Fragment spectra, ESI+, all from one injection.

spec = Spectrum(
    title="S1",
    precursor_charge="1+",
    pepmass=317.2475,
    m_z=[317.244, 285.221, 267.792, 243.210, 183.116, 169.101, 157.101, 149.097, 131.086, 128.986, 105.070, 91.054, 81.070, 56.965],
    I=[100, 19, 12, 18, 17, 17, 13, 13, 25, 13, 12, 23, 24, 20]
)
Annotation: Ion C21H33O2+, likely [M+H]+ of C21H32O2; structure open. It comes off at 447 s.
Fragment ions: m/z 81.070 C6H9+ | m/z 91.054 C7H7+ | m/z 105.070 C8H9+ | m/z 131.086 C10H11+ | m/z 149.097 C10H13O+ | m/z 157.101 C12H13+ | m/z 169.101 C13H13+ | m/z 285.221 C20H29O+ (CH4O lost) | m/z 317.244 precursor
Structure candidates for C21H32O2 [M+H]+, most likely first: Norboletone, CCC1(O)CCC2C3CCC4=CC(=O)CCC4C3CCC21CC: 0.32 | CCC1CC2=CC(=O)CCC2C2C(C)CC3(C)C(O)CCC3C12: 0.08 | CCC1CC2=CC(=O)CCC2C2CCC3(C)C(CO)CCC3C12: 0.08 | CCCC1CC2=CC(=O)CCC2C2CCC3(C)C(O)CCC3C12: 0.08 | none of these: 0.44

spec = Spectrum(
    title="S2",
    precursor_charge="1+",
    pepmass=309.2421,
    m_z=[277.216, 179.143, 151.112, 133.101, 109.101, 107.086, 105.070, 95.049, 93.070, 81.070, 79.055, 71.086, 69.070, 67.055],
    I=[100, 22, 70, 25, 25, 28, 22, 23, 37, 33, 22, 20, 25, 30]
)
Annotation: Probably FA 18:3;O methyl ester, C19H32O3, as [M+H]+. It comes off at 451 s.
Fragment ions: m/z 67.055 C5H7+ | m/z 69.070 C5H9+ | m/z 71.086 C5H11+ | m/z 79.055 C6H7+ | m/z 81.070 C6H9+ | m/z 93.070 C7H9+ | m/z 95.049 C6H7O+ | m/z 105.070 C8H9+ | m/z 107.086 C8H11+ | m/z 109.101 C8H13+ | m/z 133.101 C10H13+ | m/z 151.112 C10H15O+ | m/z 179.143 C12H19O+ | m/z 277.216 C18H29O2+ (CH4O lost)

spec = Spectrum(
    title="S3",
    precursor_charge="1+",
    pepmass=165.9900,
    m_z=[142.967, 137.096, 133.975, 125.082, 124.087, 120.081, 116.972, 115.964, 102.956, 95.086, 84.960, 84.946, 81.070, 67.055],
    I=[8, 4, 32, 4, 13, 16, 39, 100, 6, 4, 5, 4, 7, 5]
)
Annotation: Likely inorganic or metal-containing ion. It comes off at 451 s.

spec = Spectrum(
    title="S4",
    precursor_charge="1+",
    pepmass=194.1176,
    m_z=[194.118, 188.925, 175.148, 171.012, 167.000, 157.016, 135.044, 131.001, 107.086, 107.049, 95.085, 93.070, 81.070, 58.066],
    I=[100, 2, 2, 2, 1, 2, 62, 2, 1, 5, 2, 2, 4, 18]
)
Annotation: Tentatively (4-carboxyphenyl)methyl-trimethylazanium, C[N+](C)(C)Cc1ccc(C(=O)O)cc1 (C11H16NO2, [M]+). It comes off at 453 s.
Fragment ions: m/z 58.066 C3H8N+ | m/z 81.070 C6H9+ | m/z 107.049 C7H7O+ (C4H9NO lost) | m/z 135.044 C8H7O2+ (C3H9N lost) | m/z 194.118 precursor
Structure candidates for C11H16NO2 [M]+, most likely first: (4-carboxyphenyl)methyl-trimethylazanium, C[N+](C)(C)Cc1ccc(C(=O)O)cc1: 0.56 | (3-carboxyphenyl)methyl-trimethylazanium, C[N+](C)(C)Cc1cccc(C(=O)O)c1: 0.06 | none of these: 0.38

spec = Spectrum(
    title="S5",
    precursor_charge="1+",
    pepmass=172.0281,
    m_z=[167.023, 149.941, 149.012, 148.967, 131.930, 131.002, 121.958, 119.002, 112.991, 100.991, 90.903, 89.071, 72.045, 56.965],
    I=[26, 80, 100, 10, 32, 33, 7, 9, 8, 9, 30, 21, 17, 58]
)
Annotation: Likely inorganic or metal-containing ion. It comes off at 453 s.

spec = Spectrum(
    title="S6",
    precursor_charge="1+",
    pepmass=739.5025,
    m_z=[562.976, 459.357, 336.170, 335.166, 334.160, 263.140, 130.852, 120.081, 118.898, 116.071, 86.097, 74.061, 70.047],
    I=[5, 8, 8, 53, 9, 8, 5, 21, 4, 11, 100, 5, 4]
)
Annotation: Ion C42H67N4O7+, likely [M+H]+ of C42H66N4O7; structure open. It comes off at 455 s.
Fragment ions: m/z 74.061 C3H8NO+ | m/z 86.097 C5H12N+ | m/z 116.071 C5H10NO2+ | m/z 120.081 C8H10N+ | m/z 263.140 C14H19N2O3+ | m/z 334.160 C25H20N+ | m/z 335.166 C25H21N+•
Structure candidates for C42H66N4O7 [M+H]+, most likely first: CCCCCC=CCC=CCCCCCCCC(=O)NC(C(=O)NC(C(=O)NC(Cc1ccccc1)C(=O)N1CCCC1C(=O)O)C(C)CC)C(C)O (in silico): 0.18 | none of these: 0.82

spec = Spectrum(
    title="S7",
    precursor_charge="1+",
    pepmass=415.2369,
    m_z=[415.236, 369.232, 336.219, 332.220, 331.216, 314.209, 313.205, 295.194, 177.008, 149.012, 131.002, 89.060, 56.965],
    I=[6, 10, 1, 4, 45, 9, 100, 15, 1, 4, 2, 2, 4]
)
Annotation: Tentative formulas, best first: C19H35N4O4S+ (score 0.11, explains 86%). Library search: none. It comes off at 458 s.

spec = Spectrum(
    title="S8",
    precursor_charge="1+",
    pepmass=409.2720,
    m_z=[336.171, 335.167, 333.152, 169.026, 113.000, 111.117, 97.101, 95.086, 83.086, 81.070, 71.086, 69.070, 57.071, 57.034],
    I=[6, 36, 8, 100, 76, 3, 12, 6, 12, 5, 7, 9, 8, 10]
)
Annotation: Ion C20H42O6P+, likely [M+H]+ of C20H41O6P; structure open. This scan alone may not settle the call. It comes off at 459 s.
Fragment ions: m/z 57.034 C3H5O+ | m/z 57.071 C4H9+ | m/z 69.070 C5H9+ | m/z 71.086 C5H11+ | m/z 81.070 C6H9+ | m/z 83.086 C6H11+ | m/z 95.086 C7H11+ | m/z 97.101 C7H13+ | m/z 113.000 CH6O4P+ | m/z 169.026 C4H10O5P+
Structure candidates for C20H41O6P [M+H]+, most likely first: CCCCCCCCCCCCCCCC1OCC(COP(=O)(O)OC)O1 (in silico): 0.15 | none of these: 0.85

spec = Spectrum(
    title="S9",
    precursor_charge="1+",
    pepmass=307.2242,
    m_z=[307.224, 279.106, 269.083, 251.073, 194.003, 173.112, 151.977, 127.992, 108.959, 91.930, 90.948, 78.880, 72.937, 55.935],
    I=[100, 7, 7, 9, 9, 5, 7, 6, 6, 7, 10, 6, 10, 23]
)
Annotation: The ion is C17H32NaO3+. This ion alone may not settle the call. It comes off at 460 s.

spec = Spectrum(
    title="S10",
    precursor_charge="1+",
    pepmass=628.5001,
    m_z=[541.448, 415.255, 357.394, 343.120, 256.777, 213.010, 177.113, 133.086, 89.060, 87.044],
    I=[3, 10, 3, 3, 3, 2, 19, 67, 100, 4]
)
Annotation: [M+NH4]+ of C32H66O10; a weak lead is CCCCCCCCCCCCCCOCCOCCOCCOCCOCCOCCOCCOCCOCCO or something close to it. It comes off at 460 s.
Fragment ions: m/z 87.044 C4H7O2+ | m/z 89.060 C4H9O2+ | m/z 133.086 C6H13O3+ | m/z 177.113 C8H17O4+ | m/z 415.255 C18H39O10+
Structure candidates for C32H66O10 [M+NH4]+, most likely first: CCCCCCCCCCCCCCOCCOCCOCCOCCOCCOCCOCCOCCOCCO: 0.66 | none of these: 0.34

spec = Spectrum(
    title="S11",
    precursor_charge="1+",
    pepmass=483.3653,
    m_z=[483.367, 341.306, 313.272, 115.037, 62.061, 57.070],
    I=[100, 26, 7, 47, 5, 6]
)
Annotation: Ion C26H52NaO6+, likely [M+Na]+ of C26H52O6; structure open. This scan alone may not settle the call. It comes off at 460 s.
Fragment ions: m/z 57.070 C4H9+ | m/z 115.037 C3H8NaO3+ | m/z 341.306 C21H41O3+ | m/z 483.367 precursor

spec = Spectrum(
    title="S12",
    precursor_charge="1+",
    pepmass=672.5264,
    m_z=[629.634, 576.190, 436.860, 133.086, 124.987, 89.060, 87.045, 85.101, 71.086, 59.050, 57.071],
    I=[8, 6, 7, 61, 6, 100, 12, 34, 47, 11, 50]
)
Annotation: [M+NH4]+ of C34H70O11; a weak lead is CCCCCCCCCCCCCCOCCOCCOCCOCCOCCOCCOCCOCCOCCOCCO or something close to it. It comes off at 462 s.
Fragment ions: m/z 57.071 C4H9+ | m/z 59.050 C3H7O+ | m/z 71.086 C5H11+ | m/z 85.101 C6H13+ | m/z 87.045 C4H7O2+ | m/z 89.060 C4H9O2+ | m/z 133.086 C6H13O3+
Structure candidates for C34H70O11 [M+NH4]+, most likely first: CCCCCCCCCCCCCCOCCOCCOCCOCCOCCOCCOCCOCCOCCOCCO: 0.58 | none of these: 0.42

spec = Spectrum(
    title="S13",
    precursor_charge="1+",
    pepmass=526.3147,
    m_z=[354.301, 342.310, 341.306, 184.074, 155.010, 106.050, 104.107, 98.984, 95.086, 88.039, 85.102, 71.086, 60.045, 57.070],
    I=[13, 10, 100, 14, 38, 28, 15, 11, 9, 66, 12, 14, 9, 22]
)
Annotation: Tentatively the lipid LPS 18:0 (C24H48NO9P, [M+H]+). It comes off at 462 s.
Fragment ions: m/z 57.070 C4H9+ | m/z 60.045 C2H6NO+ | m/z 71.086 C5H11+ | m/z 85.102 C6H13+ | m/z 88.039 C3H6NO2+ | m/z 95.086 C7H11+ | m/z 98.984 H4O4P+ | m/z 104.107 C5H14NO+ | m/z 106.050 C3H8NO3+ | m/z 155.010 C3H8O5P+ | m/z 184.074 C5H15NO4P+ | m/z 341.306 C21H41O3+ | m/z 354.301 C21H40NO3+

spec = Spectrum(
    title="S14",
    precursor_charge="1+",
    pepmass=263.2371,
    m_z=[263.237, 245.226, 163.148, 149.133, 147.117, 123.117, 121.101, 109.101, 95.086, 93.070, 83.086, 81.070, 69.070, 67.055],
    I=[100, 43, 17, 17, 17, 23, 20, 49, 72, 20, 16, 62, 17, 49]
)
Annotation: The ion is C18H31O+. It comes off at 463 s.
Fragment ions: m/z 67.055 C5H7+ | m/z 69.070 C5H9+ | m/z 81.070 C6H9+ | m/z 83.086 C6H11+ | m/z 93.070 C7H9+ | m/z 95.086 C7H11+ | m/z 109.101 C8H13+ | m/z 121.101 C9H13+ | m/z 123.117 C9H15+ | m/z 147.117 C11H15+ | m/z 149.133 C11H17+ | m/z 163.148 C12H19+ | m/z 245.226 C18H29+ (H2O lost) | m/z 263.237 precursor

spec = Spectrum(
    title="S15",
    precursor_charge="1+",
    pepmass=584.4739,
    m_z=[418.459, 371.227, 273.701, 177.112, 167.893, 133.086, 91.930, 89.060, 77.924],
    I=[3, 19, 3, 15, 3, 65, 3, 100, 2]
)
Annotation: [M+NH4]+ of C30H62O9; a weak lead is CCCCCCCCCCCCCCOCCOCCOCCOCCOCCOCCOCCOCCO or something close to it. It comes off at 463 s.
Fragment ions: m/z 89.060 C4H9O2+ | m/z 133.086 C6H13O3+ | m/z 177.112 C8H17O4+ | m/z 371.227 C16H35O9+
Structure candidates for C30H62O9 [M+NH4]+, most likely first: CCCCCCCCCCCCCCOCCOCCOCCOCCOCCOCCOCCOCCO: 0.60 | none of these: 0.40

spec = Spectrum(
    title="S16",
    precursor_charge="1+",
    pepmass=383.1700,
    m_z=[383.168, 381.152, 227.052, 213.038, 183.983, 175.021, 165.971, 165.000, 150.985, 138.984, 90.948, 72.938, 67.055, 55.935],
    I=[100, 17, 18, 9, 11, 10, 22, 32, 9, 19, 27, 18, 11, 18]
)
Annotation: Likely iron adduct ion: FeC13H33N3O6+. This scan alone may not settle the call. It comes off at 464 s.

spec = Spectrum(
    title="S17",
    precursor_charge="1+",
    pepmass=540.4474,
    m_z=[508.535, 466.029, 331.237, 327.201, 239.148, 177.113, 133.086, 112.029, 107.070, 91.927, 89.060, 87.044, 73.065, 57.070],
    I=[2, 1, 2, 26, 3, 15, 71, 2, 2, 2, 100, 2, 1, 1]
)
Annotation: [M+NH4]+ of C28H58O8; a weak lead is CCCCCCCCCCCCCCOCCOCCOCCOCCOCCOCCOCCO or something close to it. It comes off at 464 s.
Fragment ions: m/z 327.201 C14H31O8+
Structure candidates for C28H58O8 [M+NH4]+, most likely first: CCCCCCCCCCCCCCOCCOCCOCCOCCOCCOCCOCCO: 0.61 | none of these: 0.39

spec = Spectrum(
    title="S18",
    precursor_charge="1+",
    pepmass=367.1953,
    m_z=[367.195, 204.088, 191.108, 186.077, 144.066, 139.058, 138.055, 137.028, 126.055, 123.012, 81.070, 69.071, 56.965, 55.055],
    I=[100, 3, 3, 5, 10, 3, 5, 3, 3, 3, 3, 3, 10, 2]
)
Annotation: By mass alone: 144.066 C6H10NO3+, 126.055 C6H8NO2+, 81.070 C6H9+, 69.071 C5H9+, 55.055 C4H7+. No confident formula. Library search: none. It comes off at 465 s.

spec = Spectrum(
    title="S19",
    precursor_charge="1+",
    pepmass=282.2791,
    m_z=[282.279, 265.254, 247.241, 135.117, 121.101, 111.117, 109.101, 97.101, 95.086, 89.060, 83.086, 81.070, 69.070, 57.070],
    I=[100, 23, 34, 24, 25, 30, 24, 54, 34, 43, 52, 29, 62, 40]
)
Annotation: The ion is C18H36NO+. It comes off at 465 s.
Fragment ions: m/z 57.070 C4H9+ | m/z 69.070 C5H9+ | m/z 81.070 C6H9+ | m/z 83.086 C6H11+ | m/z 95.086 C7H11+ | m/z 97.101 C7H13+ | m/z 109.101 C8H13+ | m/z 111.117 C8H15+ | m/z 121.101 C9H13+ | m/z 135.117 C10H15+ | m/z 265.254 C18H33O+ (NH3 lost) | m/z 282.279 precursor

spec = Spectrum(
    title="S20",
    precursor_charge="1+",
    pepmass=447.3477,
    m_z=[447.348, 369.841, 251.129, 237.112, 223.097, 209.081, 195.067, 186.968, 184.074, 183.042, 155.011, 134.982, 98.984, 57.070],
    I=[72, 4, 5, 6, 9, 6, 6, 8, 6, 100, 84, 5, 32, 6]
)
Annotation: Tentative composition C28H47O4+. This scan alone may not settle the call. Some main peaks are unassigned, so the spectrum may be mixed. It comes off at 465 s.

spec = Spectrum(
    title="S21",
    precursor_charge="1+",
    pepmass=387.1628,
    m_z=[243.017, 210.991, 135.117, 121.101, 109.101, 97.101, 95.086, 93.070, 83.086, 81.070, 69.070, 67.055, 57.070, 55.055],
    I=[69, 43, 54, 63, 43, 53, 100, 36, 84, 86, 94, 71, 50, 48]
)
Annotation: Likely calcium adduct ion: CaC16H31N2O4S+. This scan alone may not settle the call. It comes off at 466 s.

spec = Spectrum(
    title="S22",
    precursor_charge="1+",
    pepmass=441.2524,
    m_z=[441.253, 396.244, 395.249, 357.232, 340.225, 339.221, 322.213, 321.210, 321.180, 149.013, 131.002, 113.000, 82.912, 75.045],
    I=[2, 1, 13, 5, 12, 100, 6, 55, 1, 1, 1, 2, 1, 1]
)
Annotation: Tentative formulas, best first: C20H43O6P2+ (score 0.40, explains 84%); C21H37N4O4S+ (score 0.17, explains 89%). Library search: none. It comes off at 467 s.

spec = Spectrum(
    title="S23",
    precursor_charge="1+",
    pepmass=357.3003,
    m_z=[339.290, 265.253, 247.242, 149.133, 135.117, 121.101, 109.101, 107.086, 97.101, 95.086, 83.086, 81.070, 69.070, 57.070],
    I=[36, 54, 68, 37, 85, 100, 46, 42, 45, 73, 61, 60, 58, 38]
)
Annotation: Tentatively the lipid MG 18:1 (C21H40O4, [M+H]+). It comes off at 468 s.
Fragment ions: m/z 57.070 C4H9+ | m/z 69.070 C5H9+ | m/z 81.070 C6H9+ | m/z 83.086 C6H11+ | m/z 95.086 C7H11+ | m/z 97.101 C7H13+ | m/z 107.086 C8H11+ | m/z 109.101 C8H13+ | m/z 121.101 C9H13+ | m/z 135.117 C10H15+ | m/z 149.133 C11H17+ | m/z 247.242 C18H31+ | m/z 265.253 C18H33O+ (C3H8O3 lost) | m/z 339.290 C21H39O3+ (H2O lost)

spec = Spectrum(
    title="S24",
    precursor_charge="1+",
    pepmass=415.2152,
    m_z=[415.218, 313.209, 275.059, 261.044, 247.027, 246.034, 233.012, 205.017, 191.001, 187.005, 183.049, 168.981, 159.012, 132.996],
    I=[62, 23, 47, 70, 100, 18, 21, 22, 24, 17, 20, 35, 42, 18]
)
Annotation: Likely calcium adduct ion: CaC15H39N2O6S+. It comes off at 469 s.

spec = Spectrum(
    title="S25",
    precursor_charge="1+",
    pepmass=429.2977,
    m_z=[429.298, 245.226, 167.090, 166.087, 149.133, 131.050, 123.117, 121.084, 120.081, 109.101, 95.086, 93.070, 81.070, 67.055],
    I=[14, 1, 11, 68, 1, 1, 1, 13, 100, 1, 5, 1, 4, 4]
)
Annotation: By mass alone: 120.081 C8H10N+. No confident formula. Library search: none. It comes off at 469 s.

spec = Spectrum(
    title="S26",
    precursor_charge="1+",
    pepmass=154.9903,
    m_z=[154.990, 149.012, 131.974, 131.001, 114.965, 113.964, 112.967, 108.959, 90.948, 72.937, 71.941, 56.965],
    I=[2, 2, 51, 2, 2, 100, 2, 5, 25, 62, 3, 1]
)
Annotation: Likely inorganic or metal-containing ion. It comes off at 471 s.

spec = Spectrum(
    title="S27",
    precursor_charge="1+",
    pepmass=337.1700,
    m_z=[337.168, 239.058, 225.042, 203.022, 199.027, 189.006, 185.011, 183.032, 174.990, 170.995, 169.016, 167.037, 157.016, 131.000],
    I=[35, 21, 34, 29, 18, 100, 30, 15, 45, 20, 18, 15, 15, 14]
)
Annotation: Likely nickel adduct ion: NiC15H35O2S+. It comes off at 474 s.

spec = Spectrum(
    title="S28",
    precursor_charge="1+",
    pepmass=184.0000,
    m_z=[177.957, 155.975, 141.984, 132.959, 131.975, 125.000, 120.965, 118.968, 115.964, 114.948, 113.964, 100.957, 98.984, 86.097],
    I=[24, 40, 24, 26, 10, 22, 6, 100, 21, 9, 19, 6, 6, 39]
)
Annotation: Likely inorganic or metal-containing ion. It comes off at 478 s.

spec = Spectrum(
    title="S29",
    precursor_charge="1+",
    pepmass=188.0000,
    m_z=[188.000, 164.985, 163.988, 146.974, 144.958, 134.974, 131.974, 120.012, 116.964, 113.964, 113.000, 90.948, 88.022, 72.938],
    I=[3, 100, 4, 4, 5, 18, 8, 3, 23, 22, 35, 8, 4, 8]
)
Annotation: Likely inorganic or metal-containing ion. It comes off at 479 s.

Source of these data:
Organism or sample type: Mus musculus
Instrument: Q Exactive
Method: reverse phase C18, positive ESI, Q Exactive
Material: jejunum
Extract: methanol-water (1:1)
Title: ABX 3D Mouse Plates 1-16
